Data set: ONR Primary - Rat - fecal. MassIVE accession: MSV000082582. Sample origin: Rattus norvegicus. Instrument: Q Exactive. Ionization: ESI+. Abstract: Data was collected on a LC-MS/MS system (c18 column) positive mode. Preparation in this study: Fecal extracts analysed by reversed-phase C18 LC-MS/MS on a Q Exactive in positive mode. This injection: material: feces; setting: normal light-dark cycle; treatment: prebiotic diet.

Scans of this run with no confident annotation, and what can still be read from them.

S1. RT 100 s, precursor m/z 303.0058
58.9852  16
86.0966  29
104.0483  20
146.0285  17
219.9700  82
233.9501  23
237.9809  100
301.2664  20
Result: Likely inorganic or metal-containing ion. (p = 0.65)

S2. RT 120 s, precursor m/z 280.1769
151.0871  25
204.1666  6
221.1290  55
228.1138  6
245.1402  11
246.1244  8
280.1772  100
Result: Neutral losses: H2O + NH3 to 245.1402. Low-mass fragments fit 151.0871 C8H11N2O+. Ranked ion formulas (unconfirmed): C13H22N5O2+ 0.38.

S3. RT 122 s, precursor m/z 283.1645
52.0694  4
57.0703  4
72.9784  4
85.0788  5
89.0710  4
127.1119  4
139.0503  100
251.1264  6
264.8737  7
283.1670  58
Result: Low-mass fragments fit 139.0503 C6H7N2O2+. Ranked ion formulas (unconfirmed): C14H23N2O4+ 0.19.

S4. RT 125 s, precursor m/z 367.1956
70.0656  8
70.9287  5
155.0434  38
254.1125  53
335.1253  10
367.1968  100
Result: Ion C15H28N4NaO5+, likely [M+Na]+ of C15H28N4O5; structure open. This scan alone may not settle the call. (p = 0.90).
Assigned peaks: 367.1968 C15H28N4NaO5+ (precursor) | 155.0434 C4H8N2NaO3+ | 70.0656 C4H8N+

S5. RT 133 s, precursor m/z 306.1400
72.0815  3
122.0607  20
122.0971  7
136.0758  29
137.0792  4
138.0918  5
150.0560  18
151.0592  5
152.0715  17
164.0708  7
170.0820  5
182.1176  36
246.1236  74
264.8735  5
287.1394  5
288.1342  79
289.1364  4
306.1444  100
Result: Unassigned.

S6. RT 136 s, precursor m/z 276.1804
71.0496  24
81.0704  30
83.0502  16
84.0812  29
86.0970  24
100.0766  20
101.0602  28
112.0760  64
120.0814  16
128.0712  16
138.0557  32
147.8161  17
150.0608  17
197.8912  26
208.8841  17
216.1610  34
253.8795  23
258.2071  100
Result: Ion formula probably C13H26NO5+. (p = 0.65).
Assigned peaks: 138.0557 C7H8NO2+ | 128.0712 C6H10NO2+ | 120.0814 C8H10N+ | 112.0760 C6H10NO+ | 101.0602 C5H9O2+ | 100.0766 C5H10NO+ | 86.0970 C5H12N+ | 84.0812 C5H10N+ | 83.0502 C5H7O+ | 81.0704 C6H9+ | 71.0496 C4H7O+

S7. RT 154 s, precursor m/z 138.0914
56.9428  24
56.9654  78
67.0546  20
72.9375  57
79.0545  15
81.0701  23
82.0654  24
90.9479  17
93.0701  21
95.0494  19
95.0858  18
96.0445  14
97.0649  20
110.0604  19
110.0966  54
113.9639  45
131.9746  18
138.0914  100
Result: Ion formula C8H12NO+; adduct and structure open. (p = 0.98).
Assigned peaks: 138.0914 C8H12NO+ (precursor) | 110.0966 C7H12N+ (CO lost) | 110.0604 C6H8NO+ (C2H4 lost) | 97.0649 C6H9O+ (C2H3N lost) | 96.0445 C5H6NO+ (C3H6 lost) | 95.0858 C7H11+ (HNCO lost) | 95.0494 C6H7O+ (C2H5N lost) | 93.0701 C7H9+ (CH3NO lost) | 82.0654 C5H8N+ (C3H4O lost) | 81.0701 C6H9+ (C2H3NO lost) | 79.0545 C6H7+ (C2H5NO lost) | 67.0546 C5H7+ (C3H5NO lost)

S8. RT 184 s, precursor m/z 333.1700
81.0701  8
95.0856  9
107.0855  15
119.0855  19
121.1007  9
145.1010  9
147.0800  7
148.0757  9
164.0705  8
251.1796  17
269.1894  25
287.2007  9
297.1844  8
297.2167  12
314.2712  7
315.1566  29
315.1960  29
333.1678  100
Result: Low-mass fragments fit 145.1010 C11H13+, 121.1007 C9H13+, 119.0855 C9H11+, 107.0855 C8H11+, 95.0856 C7H11+, 81.0701 C6H9+.

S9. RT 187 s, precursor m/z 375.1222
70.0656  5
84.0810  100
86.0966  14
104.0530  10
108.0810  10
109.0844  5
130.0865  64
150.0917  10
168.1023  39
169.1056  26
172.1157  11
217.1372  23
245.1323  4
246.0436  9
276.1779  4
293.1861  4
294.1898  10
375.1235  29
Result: Ranked ion formulas (unconfirmed): C15H23N2O7S+ 0.54. If C15H23N2O7S+: peaks explained: 246.0436 C9H12NO5S+, 172.1157 C9H18NS+, 169.1056 C10H17S+, 168.1023 C9H14NO2+, 150.0917 C9H12NO+, 130.0865 C6H12NO2+, 108.0810 C7H10N+, 104.0530 C4H10NS+, 86.0966 C5H12N+, 84.0810 C5H10N+, 70.0656 C4H8N+.

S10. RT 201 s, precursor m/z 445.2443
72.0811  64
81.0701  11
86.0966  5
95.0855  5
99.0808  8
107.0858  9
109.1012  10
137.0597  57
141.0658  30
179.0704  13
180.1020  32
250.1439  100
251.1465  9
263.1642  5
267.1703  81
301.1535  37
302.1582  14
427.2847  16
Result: Low-mass fragments fit 141.0658 C6H9N2O2+, 109.1012 C8H13+, 107.0858 C8H11+, 99.0808 C6H11O+, 95.0855 C7H11+, 86.0966 C5H12N+, 81.0701 C6H9+, 72.0811 C4H10N+. Ranked ion formulas (unconfirmed): C23H33N4O5+ 0.09.

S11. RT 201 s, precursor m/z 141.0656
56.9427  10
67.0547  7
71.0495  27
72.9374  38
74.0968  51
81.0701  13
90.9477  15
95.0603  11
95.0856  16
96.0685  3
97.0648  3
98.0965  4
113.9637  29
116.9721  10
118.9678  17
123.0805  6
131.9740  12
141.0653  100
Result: Ion formula probably C6H9N2O2+.

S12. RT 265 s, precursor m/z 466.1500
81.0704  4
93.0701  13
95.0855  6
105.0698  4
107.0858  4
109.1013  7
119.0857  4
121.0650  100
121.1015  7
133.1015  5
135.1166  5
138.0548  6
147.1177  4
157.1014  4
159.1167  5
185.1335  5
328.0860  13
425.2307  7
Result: Ranked ion formulas (unconfirmed): C25H24NO8+ 0.66. If C25H24NO8+: assigned ions: 185.1335 C14H17+, 159.1167 C12H15+, 157.1014 C12H13+, 147.1177 C11H15+, 138.0548 C7H8NO2+, 135.1166 C10H15+, 133.1015 C10H13+, 121.1015 C9H13+, 121.0650 C8H9O+, 119.0857 C9H11+, 109.1013 C8H13+, 107.0858 C8H11+, 105.0698 C8H9+, 95.0855 C7H11+, 93.0701 C7H9+.

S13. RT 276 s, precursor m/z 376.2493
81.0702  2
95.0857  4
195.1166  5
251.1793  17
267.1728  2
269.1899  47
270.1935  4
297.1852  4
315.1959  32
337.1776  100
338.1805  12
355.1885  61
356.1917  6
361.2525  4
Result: Ion formula probably C22H34NO4+. This scan alone may not settle the call. Much of the strong signal is not assigned to this ion.

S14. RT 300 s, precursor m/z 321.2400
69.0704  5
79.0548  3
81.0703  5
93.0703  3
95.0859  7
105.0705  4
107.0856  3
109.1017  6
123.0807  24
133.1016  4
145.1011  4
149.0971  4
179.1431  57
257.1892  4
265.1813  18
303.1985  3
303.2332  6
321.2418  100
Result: Low-mass fragments fit 109.1017 C8H13+, 107.0856 C8H11+, 105.0705 C8H9+, 95.0859 C7H11+, 93.0703 C7H9+, 81.0703 C6H9+, 79.0548 C6H7+, 69.0704 C5H9+.

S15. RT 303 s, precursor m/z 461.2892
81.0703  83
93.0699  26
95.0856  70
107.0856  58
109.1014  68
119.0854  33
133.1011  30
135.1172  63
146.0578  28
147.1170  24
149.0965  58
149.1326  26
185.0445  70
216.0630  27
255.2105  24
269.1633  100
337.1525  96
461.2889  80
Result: Ion formula probably C27H41O6+. (p = 0.53).
Assigned peaks: 461.2889 C27H41O6+ (precursor) | 255.2105 C19H27+ | 216.0630 C9H12O6+• | 185.0445 C8H9O5+ | 149.1326 C11H17+ | 149.0965 C10H13O+ | 147.1170 C11H15+ | 135.1172 C10H15+ | 133.1011 C10H13+ | 119.0854 C9H11+ | 109.1014 C8H13+ | 107.0856 C8H11+ | 95.0856 C7H11+ | 93.0699 C7H9+ | 81.0703 C6H9+

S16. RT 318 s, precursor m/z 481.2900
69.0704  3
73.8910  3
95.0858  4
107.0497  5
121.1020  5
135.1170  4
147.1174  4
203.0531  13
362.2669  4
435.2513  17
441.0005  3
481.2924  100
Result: Low-mass fragments fit 147.1174 C11H15+, 135.1170 C10H15+, 121.1020 C9H13+, 107.0497 C7H7O+, 95.0858 C7H11+, 69.0704 C5H9+.

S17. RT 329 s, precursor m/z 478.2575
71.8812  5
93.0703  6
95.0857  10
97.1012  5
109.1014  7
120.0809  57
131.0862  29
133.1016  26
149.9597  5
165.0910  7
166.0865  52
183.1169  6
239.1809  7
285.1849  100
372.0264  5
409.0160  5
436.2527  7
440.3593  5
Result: Ion C29H36NO5+, likely [M+H]+ of C29H35NO5; structure open. (p = 0.82).
Assigned peaks: 285.1849 C19H25O2+ | 239.1809 C18H23+ | 183.1169 C14H15+ | 166.0865 C9H12NO2+ | 165.0910 C10H13O2+ | 133.1016 C10H13+ | 131.0862 C10H11+ | 120.0809 C8H10N+ | 109.1014 C8H13+ | 97.1012 C7H13+ | 95.0857 C7H11+ | 93.0703 C7H9+

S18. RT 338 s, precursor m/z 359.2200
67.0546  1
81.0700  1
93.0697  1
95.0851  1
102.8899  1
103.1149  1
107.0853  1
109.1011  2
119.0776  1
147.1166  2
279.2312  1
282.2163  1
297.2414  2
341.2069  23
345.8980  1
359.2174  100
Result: Low-mass fragments fit 147.1166 C11H15+, 109.1011 C8H13+, 107.0853 C8H11+, 95.0851 C7H11+, 93.0697 C7H9+, 81.0700 C6H9+, 67.0546 C5H7+.

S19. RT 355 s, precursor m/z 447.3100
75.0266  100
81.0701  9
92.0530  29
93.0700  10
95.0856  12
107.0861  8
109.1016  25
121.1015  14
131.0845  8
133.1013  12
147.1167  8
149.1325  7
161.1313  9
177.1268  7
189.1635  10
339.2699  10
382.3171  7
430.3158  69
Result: Ion formula C27H43O5+; adduct and structure open. This scan alone may not settle the call. Much of the strong signal is not assigned to this ion.

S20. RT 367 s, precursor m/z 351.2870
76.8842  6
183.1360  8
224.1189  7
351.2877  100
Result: Ion formula probably C20H40NaO3+.

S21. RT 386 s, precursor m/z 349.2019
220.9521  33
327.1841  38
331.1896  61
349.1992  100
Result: Ion formula probably C20H29O5+. This scan alone may not settle the call.

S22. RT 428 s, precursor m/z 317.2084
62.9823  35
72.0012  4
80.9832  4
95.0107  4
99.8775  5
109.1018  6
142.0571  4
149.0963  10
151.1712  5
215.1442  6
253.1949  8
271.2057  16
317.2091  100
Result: Ion formula probably C18H30NaO3+. Another ion of the same compound would help confirm this.

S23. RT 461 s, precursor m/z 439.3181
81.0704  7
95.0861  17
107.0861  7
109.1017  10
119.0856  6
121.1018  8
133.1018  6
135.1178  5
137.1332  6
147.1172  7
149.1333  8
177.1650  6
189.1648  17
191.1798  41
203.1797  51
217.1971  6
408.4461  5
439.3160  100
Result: Low-mass fragments fit 149.1333 C11H17+, 147.1172 C11H15+, 137.1332 C10H17+, 135.1178 C10H15+, 133.1018 C10H13+, 121.1018 C9H13+, 119.0856 C9H11+, 109.1017 C8H13+, 107.0861 C8H11+, 95.0861 C7H11+, 81.0704 C6H9+. Ranked ion formulas (unconfirmed): C27H44NaO3+ 0.09.

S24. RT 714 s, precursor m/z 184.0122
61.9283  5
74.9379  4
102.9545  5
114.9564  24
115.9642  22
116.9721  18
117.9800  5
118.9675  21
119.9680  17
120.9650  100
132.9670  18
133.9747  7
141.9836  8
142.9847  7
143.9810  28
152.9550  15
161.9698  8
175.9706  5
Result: Likely inorganic or metal-containing ion. (p = 0.80)

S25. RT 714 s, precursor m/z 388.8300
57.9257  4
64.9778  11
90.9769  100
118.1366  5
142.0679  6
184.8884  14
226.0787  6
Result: Likely inorganic or metal-containing ion. (p = 0.65)
